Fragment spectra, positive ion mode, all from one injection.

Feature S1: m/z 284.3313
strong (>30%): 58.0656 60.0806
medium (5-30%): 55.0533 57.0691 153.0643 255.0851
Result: Likely cetrimonium, CCCCCCCCCCCCCCCC[N+](C)(C)C or a close isomer (C19H42N, [M]+). Retention 169 s.
Ranked candidates for C19H42N [M]+: cetrimonium, CCCCCCCCCCCCCCCC[N+](C)(C)C (0.89) | not listed (0.11)
Peak formulas, by exact mass: 60.0806 = C3H10N+ | 58.0656 = C3H8N+ | 57.0691 = C4H9+ | 55.0533 = C4H7+

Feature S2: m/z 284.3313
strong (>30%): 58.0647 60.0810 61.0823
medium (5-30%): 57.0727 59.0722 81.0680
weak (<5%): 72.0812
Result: Likely cetrimonium, CCCCCCCCCCCCCCCC[N+](C)(C)C or a close isomer (C19H42N, [M]+). Retention 169 s.
Ranked candidates for C19H42N [M]+: cetrimonium, CCCCCCCCCCCCCCCC[N+](C)(C)C (0.88) | not listed (0.12)
Peak formulas, by exact mass: 60.0810 = C3H10N+ | 58.0647 = C3H8N+

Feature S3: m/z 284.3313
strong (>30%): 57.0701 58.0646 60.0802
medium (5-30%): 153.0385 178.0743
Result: Likely cetrimonium, CCCCCCCCCCCCCCCC[N+](C)(C)C or a close isomer (C19H42N, [M]+). Retention 170 s.
Ranked candidates for C19H42N [M]+: cetrimonium, CCCCCCCCCCCCCCCC[N+](C)(C)C (0.71) | trimethyl(4,8,12-trimethyltridecyl)azanium, CC(C)CCCC(C)CCCC(C)CCC[N+](C)(C)C (0.07) | not listed (0.22)
Peak formulas, by exact mass: 60.0802 = C3H10N+ | 58.0646 = C3H8N+ | 57.0701 = C4H9+

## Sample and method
Sample origin: Antarctic bacteria
Mass spectrometer: Agilent QTOF
Medium: CGA
Project: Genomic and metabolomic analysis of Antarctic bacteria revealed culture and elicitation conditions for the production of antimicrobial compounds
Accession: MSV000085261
